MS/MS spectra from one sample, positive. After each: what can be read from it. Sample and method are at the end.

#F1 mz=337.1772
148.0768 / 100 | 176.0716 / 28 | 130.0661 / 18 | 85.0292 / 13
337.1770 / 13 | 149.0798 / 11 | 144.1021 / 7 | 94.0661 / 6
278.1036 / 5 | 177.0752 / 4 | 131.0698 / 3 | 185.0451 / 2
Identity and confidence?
Ion formula probably C17H25N2O5+. Retention 179 s.
Structure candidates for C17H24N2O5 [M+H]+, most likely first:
  C[N+](C)(C)CC(CC(=O)[O-])OC(=O)CCC(=O)Nc1ccccc1 (in silico): 0.14
  something else: 0.86
Peak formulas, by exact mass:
  337.1770 C17H25N2O5+ (precursor)
  278.1036 C14H16NO5+ (C3H9N lost)
  176.0716 C10H10NO2+
  148.0768 C9H10NO+
  144.1021 C7H14NO2+
  130.0661 C9H8N+
  94.0661 C6H8N+
  85.0292 C4H5O2+

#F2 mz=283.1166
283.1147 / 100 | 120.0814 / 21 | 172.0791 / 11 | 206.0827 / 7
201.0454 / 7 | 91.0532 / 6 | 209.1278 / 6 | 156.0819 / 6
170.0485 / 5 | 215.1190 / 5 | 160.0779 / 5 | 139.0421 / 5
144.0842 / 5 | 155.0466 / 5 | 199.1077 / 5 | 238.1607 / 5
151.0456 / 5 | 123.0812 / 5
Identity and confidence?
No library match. No confident formula. Low-mass fragments fit 156.0819 C11H10N+, 120.0814 C8H10N+. Retention 179 s.

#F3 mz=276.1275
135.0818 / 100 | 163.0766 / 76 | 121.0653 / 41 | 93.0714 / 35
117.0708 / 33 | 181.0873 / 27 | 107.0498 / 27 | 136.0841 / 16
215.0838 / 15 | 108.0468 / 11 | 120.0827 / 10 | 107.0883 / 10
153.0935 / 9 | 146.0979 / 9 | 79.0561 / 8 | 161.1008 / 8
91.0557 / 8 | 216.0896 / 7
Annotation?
Ion formula probably C12H22NO4S+. Retention 170 s.
Peak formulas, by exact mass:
  181.0873 C10H13O3+ (C2H9NOS lost)
  163.0766 C10H11O2+
  161.1008 C8H17OS+
  135.0818 C9H11O+
  121.0653 C8H9O+
  117.0708 C9H9+
  107.0498 C7H7O+
  93.0714 C7H9+
  91.0557 C7H7+

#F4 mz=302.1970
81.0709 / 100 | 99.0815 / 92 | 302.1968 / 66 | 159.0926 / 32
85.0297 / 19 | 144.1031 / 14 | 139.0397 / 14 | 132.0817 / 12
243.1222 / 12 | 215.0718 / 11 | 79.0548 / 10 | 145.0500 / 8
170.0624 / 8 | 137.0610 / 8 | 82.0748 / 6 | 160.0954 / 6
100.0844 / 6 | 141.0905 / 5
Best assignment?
C15H28NO5+; most likely C15H27NO5 as [M+H]+. No structure assigned. Retention 171 s.
Peak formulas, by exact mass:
  302.1968 C15H28NO5+ (precursor)
  145.0500 C6H9O4+
  144.1031 C7H14NO2+
  139.0397 C7H7O3+
  137.0610 C8H9O2+
  132.0817 C9H10N+
  99.0815 C6H11O+
  85.0297 C4H5O2+
  81.0709 C6H9+
  79.0548 C6H7+

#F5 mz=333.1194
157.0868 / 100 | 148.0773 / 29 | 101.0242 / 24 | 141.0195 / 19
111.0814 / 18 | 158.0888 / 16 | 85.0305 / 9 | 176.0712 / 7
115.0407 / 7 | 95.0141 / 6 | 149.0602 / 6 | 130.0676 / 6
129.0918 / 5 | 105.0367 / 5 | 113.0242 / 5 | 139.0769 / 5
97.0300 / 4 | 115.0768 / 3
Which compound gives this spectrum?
Ion formula probably C14H21O9+. This spectrum alone may not be enough to confirm it. Retention 178 s.
Peak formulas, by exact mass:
  157.0868 C8H13O3+
  149.0602 C9H9O2+
  141.0195 C6H5O4+
  139.0769 C8H11O2+
  129.0918 C7H13O2+
  115.0407 C5H7O3+
  113.0242 C5H5O3+
  111.0814 C7H11O+
  101.0242 C4H5O3+
  95.0141 C5H3O2+

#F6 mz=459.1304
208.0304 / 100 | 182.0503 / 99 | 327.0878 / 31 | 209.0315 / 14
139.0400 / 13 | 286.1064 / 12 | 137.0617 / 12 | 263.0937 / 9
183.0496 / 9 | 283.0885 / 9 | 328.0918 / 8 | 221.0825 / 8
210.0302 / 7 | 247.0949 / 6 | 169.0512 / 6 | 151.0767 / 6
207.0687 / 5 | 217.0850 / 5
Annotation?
[M+H]+ of C16H22N6O8S; best candidate, uncertain: CSc1nc(NC(=O)NC(C(=O)O)C(C)O)c2ncn(C3OC(CO)C(O)C3O)c2n1. Class: Purine nucleosides. Retention 172 s.
Structure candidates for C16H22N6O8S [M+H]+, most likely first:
  CSc1nc(NC(=O)NC(C(=O)O)C(C)O)c2ncn(C3OC(CO)C(O)C3O)c2n1: 0.69
  something else: 0.31
Peak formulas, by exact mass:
  286.1064 C11H16N3O6+
  139.0400 C7H7O3+

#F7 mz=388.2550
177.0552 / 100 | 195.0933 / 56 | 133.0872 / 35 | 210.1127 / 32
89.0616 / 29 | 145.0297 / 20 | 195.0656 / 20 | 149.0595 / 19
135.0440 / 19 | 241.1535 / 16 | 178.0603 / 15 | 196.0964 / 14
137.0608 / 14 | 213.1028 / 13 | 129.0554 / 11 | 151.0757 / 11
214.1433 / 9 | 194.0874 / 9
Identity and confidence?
Composition C16H38NO9+; not identified further. This scan alone may not settle the call. Retention 173 s.
Peak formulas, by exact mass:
  213.1028 C10H15NO4+•
  210.1127 C11H16NO3+
  195.0656 C10H11O4+
  177.0552 C10H9O3+
  151.0757 C9H11O2+
  145.0297 C9H5O2+
  137.0608 C8H9O2+
  135.0440 C8H7O2+
  133.0872 C6H13O3+
  129.0554 C6H9O3+
  89.0616 C4H9O2+

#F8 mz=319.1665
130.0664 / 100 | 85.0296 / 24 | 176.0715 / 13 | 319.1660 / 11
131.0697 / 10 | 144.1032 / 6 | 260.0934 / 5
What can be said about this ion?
[M+H]+ of C17H22N2O4; best candidate, uncertain: C[N+](C)(C)CC(CC(=O)[O-])OC(=O)Cc1c[nH]c2ccccc12. Class: Indoles and derivatives. Retention 177 s.
Structure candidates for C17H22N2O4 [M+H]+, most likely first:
  C[N+](C)(C)CC(CC(=O)[O-])OC(=O)Cc1c[nH]c2ccccc12: 0.64
  something else: 0.36
Peak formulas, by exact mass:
  319.1660 C17H23N2O4+ (precursor)
  260.0934 C14H14NO4+ (C3H9N lost)
  176.0715 C10H10NO2+
  144.1032 C7H14NO2+
  130.0664 C9H8N+
  85.0296 C4H5O2+

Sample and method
Organism: Homo sapiens
Mass spectrometer: maXis
Material: urine
Method: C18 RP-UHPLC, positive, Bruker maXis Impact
Clinical group: pregnant
Treatment: after probiotic supplement
Title: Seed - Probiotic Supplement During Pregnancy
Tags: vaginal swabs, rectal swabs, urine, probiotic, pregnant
